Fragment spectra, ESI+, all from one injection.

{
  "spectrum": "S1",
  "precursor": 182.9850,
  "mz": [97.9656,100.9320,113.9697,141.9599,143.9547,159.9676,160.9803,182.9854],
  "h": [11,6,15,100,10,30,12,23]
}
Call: Likely iron adduct ion: FeC5H7N2O2+. A better scan would help confirm this. RT 317 s.

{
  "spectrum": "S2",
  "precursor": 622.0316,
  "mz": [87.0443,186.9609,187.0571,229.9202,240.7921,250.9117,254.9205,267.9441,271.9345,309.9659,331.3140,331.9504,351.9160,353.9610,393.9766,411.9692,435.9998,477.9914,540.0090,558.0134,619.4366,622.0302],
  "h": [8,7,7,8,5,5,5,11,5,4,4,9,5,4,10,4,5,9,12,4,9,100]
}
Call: Mass differences fit CH2O2 + H2O to 558.0134. No formula scored well. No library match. RT 410 s.

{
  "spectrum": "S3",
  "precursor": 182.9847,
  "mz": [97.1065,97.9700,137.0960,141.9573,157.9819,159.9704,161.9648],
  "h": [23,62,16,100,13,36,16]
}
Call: Reads as inorganic or metal-containing ion. A better scan would help confirm this. RT 393 s.

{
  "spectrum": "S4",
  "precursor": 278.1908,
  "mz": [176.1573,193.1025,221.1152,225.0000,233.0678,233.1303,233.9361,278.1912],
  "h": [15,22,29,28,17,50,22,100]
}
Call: Best ion formula, uncertain: C20H24N+. RT 288 s.

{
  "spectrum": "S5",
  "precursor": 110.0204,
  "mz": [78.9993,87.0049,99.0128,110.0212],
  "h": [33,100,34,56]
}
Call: Likely magnesium adduct ion: MgC2H7O2Na+. A better scan would help confirm this. RT 405 s.

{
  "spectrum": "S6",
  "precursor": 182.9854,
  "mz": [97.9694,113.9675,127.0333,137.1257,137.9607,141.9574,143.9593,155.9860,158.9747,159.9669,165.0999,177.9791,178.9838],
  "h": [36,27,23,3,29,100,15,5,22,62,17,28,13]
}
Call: Reads as inorganic or metal-containing ion. RT 355 s.

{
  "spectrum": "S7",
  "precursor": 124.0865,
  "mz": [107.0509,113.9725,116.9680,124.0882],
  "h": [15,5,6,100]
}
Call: Best ion formula, uncertain: C6H10N3+. RT 385 s.

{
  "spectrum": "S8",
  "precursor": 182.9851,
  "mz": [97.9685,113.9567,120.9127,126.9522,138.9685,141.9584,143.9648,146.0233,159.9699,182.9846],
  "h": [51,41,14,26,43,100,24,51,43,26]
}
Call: Reads as inorganic or metal-containing ion. A better scan would help confirm this. RT 353 s.

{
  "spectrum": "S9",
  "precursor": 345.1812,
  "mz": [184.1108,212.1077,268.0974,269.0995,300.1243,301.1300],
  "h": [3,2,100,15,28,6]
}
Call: Best ion formula, uncertain: C19H25N2O4+. RT 277 s.
Peaks:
300.1243: C17H18NO4+ (C2H7N lost)
268.0974: C16H14NO3+ (C3H11NO lost)
Structure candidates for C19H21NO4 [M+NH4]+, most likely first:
CC(C)OC(=O)c1cc2cc3c4c(c2oc1=O)CCCN4CCC3, p=0.43
something else, p=0.57

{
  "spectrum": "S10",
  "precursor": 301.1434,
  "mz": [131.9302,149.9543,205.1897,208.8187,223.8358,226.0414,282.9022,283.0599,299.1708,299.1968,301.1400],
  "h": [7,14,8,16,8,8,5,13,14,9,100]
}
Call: Best ion formula, uncertain: C16H22NaO4+. Another ion of the same compound would help confirm this. RT 380 s.

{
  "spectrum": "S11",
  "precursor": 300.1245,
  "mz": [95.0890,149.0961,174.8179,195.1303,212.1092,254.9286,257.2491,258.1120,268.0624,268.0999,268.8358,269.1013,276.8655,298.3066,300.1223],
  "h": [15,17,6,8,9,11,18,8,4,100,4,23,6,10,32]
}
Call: Composition C17H18NO4+; not identified further. A better scan would help confirm this. Much of the strong signal is not assigned to this ion. RT 280 s.

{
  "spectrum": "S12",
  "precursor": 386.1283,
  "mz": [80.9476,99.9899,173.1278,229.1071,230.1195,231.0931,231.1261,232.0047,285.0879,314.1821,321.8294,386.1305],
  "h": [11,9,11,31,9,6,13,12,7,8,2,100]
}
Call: Likely formula C18H19N5O3S ([M+H]+, ion C18H20N5O3S+). A better scan would help confirm this. RT 290 s.
Peaks:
386.1305: C18H20N5O3S+ precursor
232.0047: C11H6NO3S+
231.1261: C12H15N4O+
229.1071: C12H13N4O+
Structure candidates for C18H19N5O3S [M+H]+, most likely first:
Nc1ccc(S(=O)(=O)Nc2nc3ccccc3nc2N2CCOCC2)cc1, p=0.10
something else, p=0.90

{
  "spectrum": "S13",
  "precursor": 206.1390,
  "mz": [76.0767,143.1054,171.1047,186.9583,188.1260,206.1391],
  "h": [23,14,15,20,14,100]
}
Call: [M+H]+ of C9H19NO4; a weak lead is Dexpanthenol, CC(C)(CO)C(O)C(=O)NCCCO or something close to it. RT 274 s.
Peaks:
206.1391: C9H20NO4+ precursor
188.1260: C9H18NO3+ (H2O lost)
143.1054: C8H15O2+ (CH5NO2 lost)
76.0767: C3H10NO+
Structure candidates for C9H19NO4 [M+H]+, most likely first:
Dexpanthenol, CC(C)(CO)C(O)C(=O)NCCCO, p=0.48
2-(3-aminopropoxy)-6-(hydroxymethyl)oxan-4-ol, NCCCOC1CC(O)CC(CO)O1, p=0.06
something else, p=0.46

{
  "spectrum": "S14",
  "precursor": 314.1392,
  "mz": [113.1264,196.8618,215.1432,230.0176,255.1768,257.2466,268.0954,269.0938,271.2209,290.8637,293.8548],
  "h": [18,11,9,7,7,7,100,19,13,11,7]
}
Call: Tentatively Coumarin 314, CCOC(=O)c1cc2cc3c4c(c2oc1=O)CCCN4CCC3 (C18H19NO4, [M+H]+). RT 320 s.
Peaks:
268.0954: C16H14NO3+ (C2H6O lost)
215.1432: C15H19O+ (C3HNO3 lost)
Structure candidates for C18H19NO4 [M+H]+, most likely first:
Coumarin 314, CCOC(=O)c1cc2cc3c4c(c2oc1=O)CCCN4CCC3, p=0.64
something else, p=0.36

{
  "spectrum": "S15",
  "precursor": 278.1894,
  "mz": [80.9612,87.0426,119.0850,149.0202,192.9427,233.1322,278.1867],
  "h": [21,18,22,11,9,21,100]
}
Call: Best ion formula, uncertain: C20H24N+. RT 294 s.

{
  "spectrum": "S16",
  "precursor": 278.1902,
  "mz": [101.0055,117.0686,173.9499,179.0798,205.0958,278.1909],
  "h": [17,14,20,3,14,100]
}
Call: Best ion formula, uncertain: C20H24N+. RT 271 s.

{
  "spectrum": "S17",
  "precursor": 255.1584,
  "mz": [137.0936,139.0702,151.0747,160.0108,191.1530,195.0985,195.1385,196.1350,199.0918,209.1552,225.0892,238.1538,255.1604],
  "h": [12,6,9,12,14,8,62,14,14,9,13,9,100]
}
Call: Likely formula C14H22O4 ([M+H]+, ion C14H23O4+). A better scan would help confirm this. RT 270 s.
Peaks:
255.1604: C14H23O4+ precursor
209.1552: C13H21O2+ (CH2O2 lost)
195.1385: C12H19O2+ (C2H4O2 lost)
151.0747: C9H11O2+

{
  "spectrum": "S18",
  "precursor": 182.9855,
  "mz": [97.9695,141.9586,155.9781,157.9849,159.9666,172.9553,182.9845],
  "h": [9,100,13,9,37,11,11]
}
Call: Reads as inorganic or metal-containing ion. A better scan would help confirm this. RT 383 s.

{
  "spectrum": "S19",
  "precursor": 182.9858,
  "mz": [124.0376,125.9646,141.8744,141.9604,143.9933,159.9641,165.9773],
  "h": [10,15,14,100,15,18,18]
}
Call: Likely iron adduct ion: FeC5H7N2O2+. A better scan would help confirm this. RT 366 s.

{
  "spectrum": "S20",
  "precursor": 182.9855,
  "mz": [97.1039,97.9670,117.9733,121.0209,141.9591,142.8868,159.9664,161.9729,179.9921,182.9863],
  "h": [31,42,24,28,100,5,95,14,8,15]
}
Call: Likely iron adduct ion: FeC5H7N2O2+. RT 365 s.

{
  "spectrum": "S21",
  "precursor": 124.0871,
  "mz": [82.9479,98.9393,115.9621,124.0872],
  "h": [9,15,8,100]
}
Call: Best ion formula, uncertain: C6H10N3+. RT 383 s.

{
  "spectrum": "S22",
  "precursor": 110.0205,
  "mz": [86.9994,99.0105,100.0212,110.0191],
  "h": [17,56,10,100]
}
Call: Likely magnesium adduct ion: MgC2H7O2Na+. A better scan would help confirm this. RT 402 s.

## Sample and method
Mass spectrometer: maXis
Study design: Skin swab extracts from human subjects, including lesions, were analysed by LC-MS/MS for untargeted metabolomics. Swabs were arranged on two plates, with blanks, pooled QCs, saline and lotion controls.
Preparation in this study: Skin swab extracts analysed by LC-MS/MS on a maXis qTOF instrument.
Run type: pooled QC
Study: skin swabs
